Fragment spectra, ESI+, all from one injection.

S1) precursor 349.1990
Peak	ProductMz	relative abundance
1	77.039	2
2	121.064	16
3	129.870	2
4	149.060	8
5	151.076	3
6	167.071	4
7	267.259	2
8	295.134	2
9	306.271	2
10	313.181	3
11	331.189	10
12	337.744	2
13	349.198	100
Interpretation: Ion formula probably C18H30NaO5+. This scan alone may not settle the call. RT 12.6 min.
Possible structures for C18H30O5 [M+Na]+ (probability): 2,3-Dinor-PGE1, CCCCCC(O)C=CC1C(O)CC(=O)C1CCCCC(=O)O: 18%; none of these: 82%
Assigned peaks: 349.198 C18H30NaO5+ (precursor); 331.189 C18H28NaO4+ loss of H2O; 167.071 C9H11O3+ loss of C9H19NaO2; 151.076 C9H11O2+ loss of C9H19NaO3; 149.060 C9H9O2+; 121.064 C8H9O+; 77.039 C6H5+

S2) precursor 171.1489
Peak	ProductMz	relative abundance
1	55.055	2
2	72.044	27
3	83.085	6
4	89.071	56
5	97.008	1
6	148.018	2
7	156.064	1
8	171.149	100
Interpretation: C9H19N2O+; most likely C9H18N2O as [M+H]+. No structure assigned. RT 12.7 min.
Possible structures for C9H18N2O [M+H]+ (probability): 3-Cyclohexyl-1,1-dimethylurea, CN(C)C(=O)NC1CCCCC1: 28%; none of these: 72%
Assigned peaks: 171.149 C9H19N2O+ (precursor); 89.071 C3H9N2O+ loss of C6H10; 83.085 C6H11+ loss of C3H8N2O; 72.044 C3H6NO+ loss of C6H13N; 55.055 C4H7+ loss of C5H12N2O

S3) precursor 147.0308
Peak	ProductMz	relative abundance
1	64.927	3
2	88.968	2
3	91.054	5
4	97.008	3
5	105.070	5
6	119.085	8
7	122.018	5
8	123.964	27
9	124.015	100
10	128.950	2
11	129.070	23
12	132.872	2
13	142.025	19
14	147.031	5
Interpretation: No formula scored well. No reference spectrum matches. RT 12.2 min.

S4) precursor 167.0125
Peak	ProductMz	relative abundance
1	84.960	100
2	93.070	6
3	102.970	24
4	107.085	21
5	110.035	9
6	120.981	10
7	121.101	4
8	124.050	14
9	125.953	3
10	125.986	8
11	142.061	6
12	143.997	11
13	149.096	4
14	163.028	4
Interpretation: Likely inorganic or metal-containing ion. This scan alone may not settle the call. RT 12.7 min.

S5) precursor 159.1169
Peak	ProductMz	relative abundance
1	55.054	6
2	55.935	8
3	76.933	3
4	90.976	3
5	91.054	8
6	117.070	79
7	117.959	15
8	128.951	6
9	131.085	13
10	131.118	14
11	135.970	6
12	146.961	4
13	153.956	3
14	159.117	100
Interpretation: Ion formula probably C12H15+. May be an in-source fragment. RT 12.2 min.
Assigned peaks: 159.117 C12H15+ (precursor); 131.085 C10H11+ loss of C2H4; 117.070 C9H9+ loss of C3H6; 91.054 C7H7+ loss of C5H8; 55.054 C4H7+ loss of C8H8

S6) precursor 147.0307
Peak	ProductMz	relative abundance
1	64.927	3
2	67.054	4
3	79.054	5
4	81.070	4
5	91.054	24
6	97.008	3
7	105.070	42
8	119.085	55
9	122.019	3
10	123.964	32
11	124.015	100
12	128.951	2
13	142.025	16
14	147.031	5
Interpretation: No formula scored well. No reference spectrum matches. RT 12.7 min.

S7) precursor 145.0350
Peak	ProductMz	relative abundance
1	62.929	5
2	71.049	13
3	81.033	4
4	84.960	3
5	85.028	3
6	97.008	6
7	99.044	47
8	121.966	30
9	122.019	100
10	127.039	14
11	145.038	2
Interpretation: Fragments with one fitting formula: 99.044 C5H7O2+, 71.049 C4H7O+. No formula scored well. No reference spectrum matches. RT 12.2 min.

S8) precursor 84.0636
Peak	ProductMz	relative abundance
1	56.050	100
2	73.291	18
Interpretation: Ion formula probably C4H7N2+. What was isolated is the M+1 isotope of that ion. RT 12.0 min.

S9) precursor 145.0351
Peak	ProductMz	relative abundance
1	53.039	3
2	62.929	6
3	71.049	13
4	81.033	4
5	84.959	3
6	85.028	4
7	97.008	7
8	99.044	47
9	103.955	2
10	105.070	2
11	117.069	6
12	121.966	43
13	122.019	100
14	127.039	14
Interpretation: Fragments with one fitting formula: 99.044 C5H7O2+, 71.049 C4H7O+. No formula scored well. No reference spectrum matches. RT 12.6 min.

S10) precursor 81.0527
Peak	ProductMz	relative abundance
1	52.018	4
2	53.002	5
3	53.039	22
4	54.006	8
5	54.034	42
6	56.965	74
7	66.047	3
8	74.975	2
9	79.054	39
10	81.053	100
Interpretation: No formula scored well. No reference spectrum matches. RT 12.4 min.

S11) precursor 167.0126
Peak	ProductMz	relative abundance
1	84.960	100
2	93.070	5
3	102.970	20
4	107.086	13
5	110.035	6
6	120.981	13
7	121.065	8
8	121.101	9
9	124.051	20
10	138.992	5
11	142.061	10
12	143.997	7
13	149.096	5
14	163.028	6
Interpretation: Likely inorganic or metal-containing ion. This scan alone may not settle the call. RT 11.8 min.

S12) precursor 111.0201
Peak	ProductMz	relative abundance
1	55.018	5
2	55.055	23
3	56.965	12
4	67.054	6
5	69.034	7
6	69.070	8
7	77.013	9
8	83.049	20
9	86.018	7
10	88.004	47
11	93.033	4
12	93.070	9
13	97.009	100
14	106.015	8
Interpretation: Ion formula probably C4H8KO+. Another ion of the same compound would help confirm this. Some main peaks are unassigned, so the spectrum may be mixed. RT 11.7 min.

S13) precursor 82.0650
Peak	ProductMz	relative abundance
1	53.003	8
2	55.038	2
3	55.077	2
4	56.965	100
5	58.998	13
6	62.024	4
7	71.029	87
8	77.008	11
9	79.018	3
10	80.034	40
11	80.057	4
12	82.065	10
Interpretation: Ion formula C5H8N+; adduct and structure open. Another ion of the same compound would help confirm this. Some main peaks are unassigned, so the spectrum may be mixed. RT 12.3 min.

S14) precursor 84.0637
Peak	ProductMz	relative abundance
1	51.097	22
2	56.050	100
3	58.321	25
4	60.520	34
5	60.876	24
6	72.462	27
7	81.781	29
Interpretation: Ion formula probably C4H7N2+. What was isolated is the M+1 isotope of that ion. RT 11.8 min.

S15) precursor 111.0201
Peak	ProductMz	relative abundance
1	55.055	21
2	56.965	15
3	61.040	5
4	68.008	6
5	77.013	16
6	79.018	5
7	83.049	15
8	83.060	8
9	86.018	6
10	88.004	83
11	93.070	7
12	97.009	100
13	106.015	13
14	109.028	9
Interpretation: Ion formula probably C4H8KO+. Another ion of the same compound would help confirm this. Some main peaks are unassigned, so the spectrum may be mixed. RT 12.5 min.

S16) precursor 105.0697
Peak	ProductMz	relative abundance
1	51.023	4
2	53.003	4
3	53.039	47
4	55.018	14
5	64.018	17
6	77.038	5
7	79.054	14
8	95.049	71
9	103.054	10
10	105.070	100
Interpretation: Ion formula C8H9+; adduct and structure open. RT 12.5 min.

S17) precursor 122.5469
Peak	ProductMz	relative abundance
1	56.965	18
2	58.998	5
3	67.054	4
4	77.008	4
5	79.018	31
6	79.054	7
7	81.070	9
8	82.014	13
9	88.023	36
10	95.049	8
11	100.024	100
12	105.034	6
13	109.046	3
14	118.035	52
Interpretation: No formula scored well. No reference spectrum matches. RT 12.6 min.

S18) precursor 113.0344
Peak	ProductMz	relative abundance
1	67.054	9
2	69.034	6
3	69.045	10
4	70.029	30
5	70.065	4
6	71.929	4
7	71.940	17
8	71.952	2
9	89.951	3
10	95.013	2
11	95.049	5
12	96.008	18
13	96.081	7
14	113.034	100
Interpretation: Tentatively Uracil, O=c1cc[nH]c(=O)[nH]1 (C4H4N2O2, [M+H]+). RT 11.9 min.
Possible structures for C4H4N2O2 [M+H]+ (probability): Uracil, O=c1cc[nH]c(=O)[nH]1: 63%; none of these: 37%
Assigned peaks: 113.034 C4H5N2O2+ (precursor); 96.008 C4H2NO2+ loss of NH3; 70.029 C3H4NO+ loss of HNCO; 69.045 C3H5N2+ loss of CO2

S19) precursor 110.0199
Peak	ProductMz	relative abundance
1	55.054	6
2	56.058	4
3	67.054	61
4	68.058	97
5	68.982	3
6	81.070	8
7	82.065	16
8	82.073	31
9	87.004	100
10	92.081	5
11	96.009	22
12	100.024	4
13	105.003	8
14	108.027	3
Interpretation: Reads as magnesium adduct ion (MgC2H4N3O+). This scan alone may not settle the call. RT 12.0 min.

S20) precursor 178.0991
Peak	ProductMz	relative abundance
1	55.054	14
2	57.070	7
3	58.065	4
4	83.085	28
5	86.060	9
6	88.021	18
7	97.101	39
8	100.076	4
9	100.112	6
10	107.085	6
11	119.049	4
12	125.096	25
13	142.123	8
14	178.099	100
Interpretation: C8H17ClNO+; most likely C8H16ClNO as [M+H]+. No structure assigned. RT 12.7 min.
Possible structures for C8H16ClNO [M+H]+ (probability): 8-chlorooctanamide, NC(=O)CCCCCCCCl: 34%; 3-chlorooctanamide, CCCCCC(Cl)CC(N)=O: 6%; none of these: 60%
Assigned peaks: 178.099 C8H17ClNO+ (precursor); 142.123 C8H16NO+ loss of HCl; 100.112 C6H14N+ loss of C2H3ClO; 100.076 C5H10NO+ loss of C3H7Cl; 97.101 C7H13+ loss of CH4ClNO; 86.060 C4H8NO+ loss of C4H9Cl; 83.085 C6H11+ loss of C2H6ClNO; 58.065 C3H8N+ loss of C5H9ClO; 57.070 C4H9+ loss of C4H8ClNO; 55.054 C4H7+ loss of C4H10ClNO

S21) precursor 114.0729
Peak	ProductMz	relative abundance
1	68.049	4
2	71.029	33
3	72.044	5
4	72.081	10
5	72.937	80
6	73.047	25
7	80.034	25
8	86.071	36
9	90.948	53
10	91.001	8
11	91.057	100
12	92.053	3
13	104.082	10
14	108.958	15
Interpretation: No formula scored well. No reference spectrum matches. RT 12.6 min.

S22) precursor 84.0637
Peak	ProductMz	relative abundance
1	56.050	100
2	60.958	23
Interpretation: C4H7N2+; most likely C4H6N2 as [M+H]+. No structure assigned. What was isolated is the M+1 isotope of that ion. RT 12.6 min.

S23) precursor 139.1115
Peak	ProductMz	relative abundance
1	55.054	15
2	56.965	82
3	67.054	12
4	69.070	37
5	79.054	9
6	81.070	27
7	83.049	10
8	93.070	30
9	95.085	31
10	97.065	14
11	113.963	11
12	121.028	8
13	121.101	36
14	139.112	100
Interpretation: Ion formula C9H15O+; adduct and structure open. RT 12.0 min.
Possible structures (probability): Trans,cis-2,6-Nonadienal, CCC=CCCC=CC=O as [M+H]+: 10%; 4-Hydroxynonenal, CCCCCC(O)C=CC=O as [M+H-H2O]+: 5%; 2-prop-2-enylcyclohexan-1-one, C=CCC1CCCCC1=O as [M+H]+: 3%; none of these: 82%
Assigned peaks: 139.112 C9H15O+ (precursor); 121.101 C9H13+ loss of H2O; 97.065 C6H9O+ loss of C3H6; 95.085 C7H11+ loss of C2H4O; 93.070 C7H9+ loss of C2H6O; 83.049 C5H7O+ loss of C4H8; 81.070 C6H9+ loss of C3H6O; 79.054 C6H7+ loss of C3H8O; 69.070 C5H9+ loss of C4H6O; 67.054 C5H7+ loss of C4H8O; 55.054 C4H7+ loss of C5H8O

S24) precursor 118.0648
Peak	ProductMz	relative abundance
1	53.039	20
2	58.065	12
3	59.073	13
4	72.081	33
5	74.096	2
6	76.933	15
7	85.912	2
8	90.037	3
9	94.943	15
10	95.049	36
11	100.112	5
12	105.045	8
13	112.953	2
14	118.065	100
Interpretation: Ion formula C8H8N+; adduct and structure open. RT 12.1 min.

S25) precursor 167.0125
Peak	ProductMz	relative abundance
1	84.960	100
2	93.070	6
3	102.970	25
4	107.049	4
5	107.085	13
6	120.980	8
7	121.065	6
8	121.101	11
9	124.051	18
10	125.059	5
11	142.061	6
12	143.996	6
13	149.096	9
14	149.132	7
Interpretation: Reads as calcium adduct ion (CaC5H7N2O2+). This scan alone may not settle the call. RT 12.3 min.

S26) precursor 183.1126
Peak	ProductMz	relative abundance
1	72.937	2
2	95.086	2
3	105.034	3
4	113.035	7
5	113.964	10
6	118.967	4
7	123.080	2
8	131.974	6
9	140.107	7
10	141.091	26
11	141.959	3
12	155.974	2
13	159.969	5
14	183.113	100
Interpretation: C9H15N2O2+; most likely C9H14N2O2 as [M+H]+. No structure assigned. RT 12.3 min.
Possible structures for C9H14N2O2 [M+H]+ (probability): 2-amino-6-pentyl-1,3-oxazin-4-one, CCCCCc1cc(=O)nc(N)o1: 16%; none of these: 84%
Assigned peaks: 183.113 C9H15N2O2+ (precursor); 141.091 C8H13O2+ loss of CH2N2; 140.107 C8H14NO+ loss of HNCO; 123.080 C8H11O+ loss of CH4N2O; 113.035 C4H5N2O2+ loss of C5H10; 105.034 C7H5O+ loss of C2H10N2O; 95.086 C7H11+ loss of C2H4N2O2

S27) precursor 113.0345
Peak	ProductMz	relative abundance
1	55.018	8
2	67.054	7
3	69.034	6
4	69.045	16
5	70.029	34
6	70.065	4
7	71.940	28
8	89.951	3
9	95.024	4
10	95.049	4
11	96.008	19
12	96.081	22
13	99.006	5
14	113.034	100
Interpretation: Tentatively Uracil, O=c1cc[nH]c(=O)[nH]1 (C4H4N2O2, [M+H]+). RT 12.3 min.
Possible structures for C4H4N2O2 [M+H]+ (probability): Uracil, O=c1cc[nH]c(=O)[nH]1: 63%; none of these: 37%
Assigned peaks: 113.034 C4H5N2O2+ (precursor); 96.008 C4H2NO2+ loss of NH3; 95.024 C4H3N2O+ loss of H2O; 70.029 C3H4NO+ loss of HNCO; 69.045 C3H5N2+ loss of CO2; 55.018 C3H3O+ loss of CH2N2O

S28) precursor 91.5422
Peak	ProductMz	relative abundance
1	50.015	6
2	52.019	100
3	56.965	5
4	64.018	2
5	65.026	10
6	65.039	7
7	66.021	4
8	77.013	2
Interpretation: No formula scored well. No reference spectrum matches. RT 12.5 min.

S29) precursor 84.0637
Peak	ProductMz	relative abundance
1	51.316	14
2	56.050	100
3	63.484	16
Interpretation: C4H7N2+; most likely C4H6N2 as [M+H]+. No structure assigned. What was isolated is the M+1 isotope of that ion. RT 12.5 min.

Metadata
Species: Homo sapiens
Preparation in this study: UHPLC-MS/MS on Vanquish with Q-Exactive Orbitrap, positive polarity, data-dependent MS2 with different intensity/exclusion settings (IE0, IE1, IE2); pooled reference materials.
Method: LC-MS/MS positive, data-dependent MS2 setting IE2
Material: breast milk
Study: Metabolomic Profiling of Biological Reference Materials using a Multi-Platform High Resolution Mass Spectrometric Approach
